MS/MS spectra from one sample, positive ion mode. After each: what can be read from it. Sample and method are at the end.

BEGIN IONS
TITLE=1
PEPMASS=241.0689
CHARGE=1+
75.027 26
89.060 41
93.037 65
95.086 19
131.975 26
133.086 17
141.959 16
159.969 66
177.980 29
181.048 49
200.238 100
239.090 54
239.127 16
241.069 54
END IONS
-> Likely formula C9H14O6 ([M+Na]+, ion C9H14NaO6+). Much of the strong signal is not assigned to this ion. It comes off at 8.0 min.

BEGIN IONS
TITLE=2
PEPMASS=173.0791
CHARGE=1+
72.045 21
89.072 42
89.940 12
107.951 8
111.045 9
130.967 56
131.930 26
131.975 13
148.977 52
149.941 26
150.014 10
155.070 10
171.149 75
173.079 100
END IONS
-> Best ion formula, uncertain: C6H14NaO4+. The call may need more than this one scan. Much of the strong signal is not assigned to this ion. It comes off at 8.0 min.

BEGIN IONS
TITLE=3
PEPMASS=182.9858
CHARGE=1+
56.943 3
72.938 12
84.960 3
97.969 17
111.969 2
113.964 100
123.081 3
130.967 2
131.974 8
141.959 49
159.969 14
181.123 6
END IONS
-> Likely inorganic or metal-containing ion. It comes off at 8.1 min.

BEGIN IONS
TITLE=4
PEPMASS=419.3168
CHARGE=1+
57.071 39 C4H9+
71.086 99 C5H11+
72.090 5
80.949 6
85.102 64 C6H13+
86.105 5
90.977 10
97.065 4
99.045 3
127.148 4
149.024 100 C8H5O3+
150.027 8
167.034 4 C8H7O4+
216.923 5
END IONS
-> Likely formula C26H42O4 ([M+H]+, ion C26H43O4+). Class: Benzene and substituted derivatives. It comes off at 8.1 min.
Ranked candidates for C26H42O4 [M+H]+: 30% Diisononyl phthalate, CC(C)CCCCCCOC(=O)c1ccccc1C(=O)OCCCCCCC(C)C; 5% Bis(3,5,5-trimethylhexyl) phthalate, CC(CCOC(=O)c1ccccc1C(=O)OCCC(C)CC(C)(C)C)CC(C)(C)C; 3% bis(2,4-dimethylheptyl) benzene-1,2-dicarboxylate, CCCC(C)CC(C)COC(=O)c1ccccc1C(=O)OCC(C)CC(C)CCC; 62% none of these

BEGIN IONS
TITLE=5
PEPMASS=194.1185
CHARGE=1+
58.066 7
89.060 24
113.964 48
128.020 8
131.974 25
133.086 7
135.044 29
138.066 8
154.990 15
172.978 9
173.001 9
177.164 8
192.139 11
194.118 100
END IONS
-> Best ion formula, uncertain: C11H16NO2+. A better scan would help confirm this. It comes off at 8.1 min.

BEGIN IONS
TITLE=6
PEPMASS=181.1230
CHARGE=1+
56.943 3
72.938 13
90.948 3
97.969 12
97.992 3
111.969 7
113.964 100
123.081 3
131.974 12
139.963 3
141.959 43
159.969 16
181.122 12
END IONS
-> Likely inorganic or metal-containing ion. It comes off at 8.1 min.

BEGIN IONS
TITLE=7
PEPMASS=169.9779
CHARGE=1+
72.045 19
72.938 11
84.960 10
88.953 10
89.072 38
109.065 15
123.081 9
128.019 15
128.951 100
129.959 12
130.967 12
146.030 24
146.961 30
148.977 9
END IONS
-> Reads as iron adduct ion (FeC4H6N2O2+). It comes off at 8.1 min.

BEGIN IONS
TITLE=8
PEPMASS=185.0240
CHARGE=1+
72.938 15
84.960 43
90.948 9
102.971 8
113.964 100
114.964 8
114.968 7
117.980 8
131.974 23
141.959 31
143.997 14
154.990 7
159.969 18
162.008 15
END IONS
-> Likely inorganic or metal-containing ion. It comes off at 8.1 min.

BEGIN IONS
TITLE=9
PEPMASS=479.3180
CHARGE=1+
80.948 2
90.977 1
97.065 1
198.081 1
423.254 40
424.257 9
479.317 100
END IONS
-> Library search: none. Tentative formulas, best first: C31H43O4+ (50% of fragment height). It comes off at 8.1 min.

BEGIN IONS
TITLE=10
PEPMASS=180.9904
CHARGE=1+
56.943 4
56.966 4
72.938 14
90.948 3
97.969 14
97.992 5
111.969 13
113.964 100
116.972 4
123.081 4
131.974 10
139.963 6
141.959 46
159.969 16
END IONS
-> Likely inorganic or metal-containing ion. It comes off at 8.1 min.

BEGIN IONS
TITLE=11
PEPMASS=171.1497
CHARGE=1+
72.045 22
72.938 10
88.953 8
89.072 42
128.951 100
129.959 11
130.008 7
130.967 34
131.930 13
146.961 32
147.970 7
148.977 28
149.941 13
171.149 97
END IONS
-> Best ion formula, uncertain: C9H19N2O+. The call may need more than this one scan. Much of the strong signal is not assigned to this ion. It comes off at 8.1 min.

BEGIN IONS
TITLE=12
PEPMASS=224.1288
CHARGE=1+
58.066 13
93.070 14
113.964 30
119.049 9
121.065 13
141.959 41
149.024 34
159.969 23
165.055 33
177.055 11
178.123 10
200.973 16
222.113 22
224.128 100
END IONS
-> Best ion formula, uncertain: C12H18NO3+. The call may need more than this one scan. It comes off at 8.1 min.

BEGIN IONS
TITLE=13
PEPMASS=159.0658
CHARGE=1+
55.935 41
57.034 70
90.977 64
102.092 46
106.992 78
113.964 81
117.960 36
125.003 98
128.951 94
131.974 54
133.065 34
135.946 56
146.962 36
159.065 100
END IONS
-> The ion is C7H11O4+. May be an in-source fragment. Much of the strong signal is not assigned to this ion. It comes off at 8.1 min.

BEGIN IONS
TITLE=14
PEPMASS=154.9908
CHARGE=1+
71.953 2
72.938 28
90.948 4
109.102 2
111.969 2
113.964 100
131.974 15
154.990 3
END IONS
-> Likely inorganic or metal-containing ion. It comes off at 8.1 min.

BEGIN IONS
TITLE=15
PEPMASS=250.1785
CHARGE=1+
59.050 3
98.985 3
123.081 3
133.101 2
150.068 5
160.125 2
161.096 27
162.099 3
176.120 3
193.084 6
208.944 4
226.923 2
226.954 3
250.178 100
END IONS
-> The ion is C13H25NNaO2+. This ion alone may not settle the call. It comes off at 8.1 min.

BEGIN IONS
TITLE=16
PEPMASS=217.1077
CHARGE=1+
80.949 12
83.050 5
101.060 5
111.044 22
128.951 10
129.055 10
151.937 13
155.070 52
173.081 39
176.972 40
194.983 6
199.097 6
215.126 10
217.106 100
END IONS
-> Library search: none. Formula: undetermined. Losses from the precursor: H2O to 199.097. By mass alone: 155.070 C8H11O3+, 129.055 C6H9O3+, 111.044 C6H7O2+, 101.060 C5H9O2+, 83.050 C5H7O+. It comes off at 8.1 min.

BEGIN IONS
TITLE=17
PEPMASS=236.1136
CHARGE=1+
57.034 6 C3H5O+
73.029 5 C3H5O2+
90.977 9
121.101 4
159.065 100 C7H11O4+ (C2H7NO2 lost)
160.069 6
172.978 7
177.055 3
177.091 3
179.068 4
179.107 7
183.912 3
213.923 10
217.107 5
END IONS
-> Tentatively triacetin, CC(=O)OCC(COC(C)=O)OC(C)=O or a related isomer (C9H14O6, [M+NH4]+). It comes off at 8.1 min.
Ranked candidates for C9H14O6 [M+NH4]+: 45% triacetin, CC(=O)OCC(COC(C)=O)OC(C)=O; 55% none of these

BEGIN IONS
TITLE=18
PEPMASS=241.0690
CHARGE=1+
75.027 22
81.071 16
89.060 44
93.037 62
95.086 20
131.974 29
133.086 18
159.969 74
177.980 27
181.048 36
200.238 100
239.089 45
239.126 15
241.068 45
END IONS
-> The ion is C9H14NaO6+. Much of the strong signal is not assigned to this ion. It comes off at 8.1 min.

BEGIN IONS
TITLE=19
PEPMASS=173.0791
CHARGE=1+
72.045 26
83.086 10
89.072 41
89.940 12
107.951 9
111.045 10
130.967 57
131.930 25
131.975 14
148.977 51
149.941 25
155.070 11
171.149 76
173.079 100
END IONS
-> Best ion formula, uncertain: C6H14NaO4+. The call may need more than this one scan. Much of the strong signal is not assigned to this ion. It comes off at 8.1 min.

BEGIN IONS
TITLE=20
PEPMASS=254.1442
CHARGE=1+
81.071 4
87.045 7
93.037 4
95.086 4
98.985 3
121.102 3
123.042 5
123.081 3
130.159 5
195.101 4
198.081 100 C7H12N5S+ (C4H8 lost)
199.085 6
214.217 4
254.144 89 C11H20N5S+ precursor
END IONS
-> Tentatively Irgarol, CSc1nc(NC2CC2)nc(NC(C)(C)C)n1 (C11H19N5S, [M+H]+). A better scan would help confirm this. It comes off at 8.1 min.
Ranked candidates for C11H19N5S [M+H]+: 57% Irgarol, CSc1nc(NC2CC2)nc(NC(C)(C)C)n1; 43% none of these

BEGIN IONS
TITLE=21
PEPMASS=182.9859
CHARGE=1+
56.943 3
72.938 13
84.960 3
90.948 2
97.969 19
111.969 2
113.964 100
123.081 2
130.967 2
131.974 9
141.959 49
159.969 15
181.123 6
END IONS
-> Likely inorganic or metal-containing ion. It comes off at 8.2 min.

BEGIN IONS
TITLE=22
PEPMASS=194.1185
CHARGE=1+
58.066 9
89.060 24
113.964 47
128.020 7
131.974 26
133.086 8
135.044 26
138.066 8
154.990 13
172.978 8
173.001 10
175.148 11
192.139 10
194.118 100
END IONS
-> Best ion formula, uncertain: C11H16NO2+. It comes off at 8.2 min.

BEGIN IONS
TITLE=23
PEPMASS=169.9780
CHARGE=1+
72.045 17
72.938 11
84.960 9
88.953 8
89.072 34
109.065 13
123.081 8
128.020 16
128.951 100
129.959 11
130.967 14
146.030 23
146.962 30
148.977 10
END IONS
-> Reads as iron adduct ion (FeC4H6N2O2+). It comes off at 8.2 min.

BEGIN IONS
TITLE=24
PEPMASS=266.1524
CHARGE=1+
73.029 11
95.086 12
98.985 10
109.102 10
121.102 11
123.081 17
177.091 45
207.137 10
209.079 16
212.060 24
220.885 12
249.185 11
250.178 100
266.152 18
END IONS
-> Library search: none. Formula: undetermined. By mass alone: 123.081 C8H11O+, 121.102 C9H13+, 109.102 C8H13+, 95.086 C7H11+, 73.029 C3H5O2+. It comes off at 8.2 min.

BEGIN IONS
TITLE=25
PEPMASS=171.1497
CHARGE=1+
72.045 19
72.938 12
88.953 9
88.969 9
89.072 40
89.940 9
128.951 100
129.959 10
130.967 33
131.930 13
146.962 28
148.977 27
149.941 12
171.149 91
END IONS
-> Best ion formula, uncertain: C9H19N2O+. The call may need more than this one scan. Much of the strong signal is not assigned to this ion. It comes off at 8.2 min.

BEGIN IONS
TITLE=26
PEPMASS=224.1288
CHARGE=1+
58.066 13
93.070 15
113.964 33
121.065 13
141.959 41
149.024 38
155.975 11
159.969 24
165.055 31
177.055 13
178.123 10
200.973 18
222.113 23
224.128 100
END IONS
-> Best ion formula, uncertain: C12H18NO3+. The call may need more than this one scan. It comes off at 8.2 min.

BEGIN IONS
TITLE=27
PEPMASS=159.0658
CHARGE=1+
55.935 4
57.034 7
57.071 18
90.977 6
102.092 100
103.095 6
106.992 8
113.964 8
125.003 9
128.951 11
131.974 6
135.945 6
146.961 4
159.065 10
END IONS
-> The ion is C7H11O4+. May be an in-source fragment. It comes off at 8.2 min.

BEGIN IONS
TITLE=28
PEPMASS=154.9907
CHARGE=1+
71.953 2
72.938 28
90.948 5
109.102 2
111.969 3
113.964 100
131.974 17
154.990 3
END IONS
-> Likely inorganic or metal-containing ion. It comes off at 8.2 min.

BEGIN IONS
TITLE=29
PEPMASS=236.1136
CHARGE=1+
57.034 6 C3H5O+
73.029 5 C3H5O2+
87.045 4 C4H7O2+
90.977 11
159.065 100 C7H11O4+ (C2H7NO2 lost)
160.069 7
172.978 6
177.055 4
179.068 6
179.107 9
183.912 4
213.923 13
217.107 4
234.204 4
END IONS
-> Tentatively triacetin, CC(=O)OCC(COC(C)=O)OC(C)=O or a related isomer (C9H14O6, [M+NH4]+). It comes off at 8.2 min.
Ranked candidates for C9H14O6 [M+NH4]+: 44% triacetin, CC(=O)OCC(COC(C)=O)OC(C)=O; 56% none of these

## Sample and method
Instrument: Q Exactive HF-X
Study design: Interlaboratory comparison of LC-MS analysis of marine dissolved organic matter and algal extracts. Runs are replicate injections of DOM samples and blanks from one lab in positive mode.
Run type: blank
Method: positive mode, MS2, Q Exactive HF-X
Study: DOM Interlab-LCMS 2021 - lab 18
MassIVE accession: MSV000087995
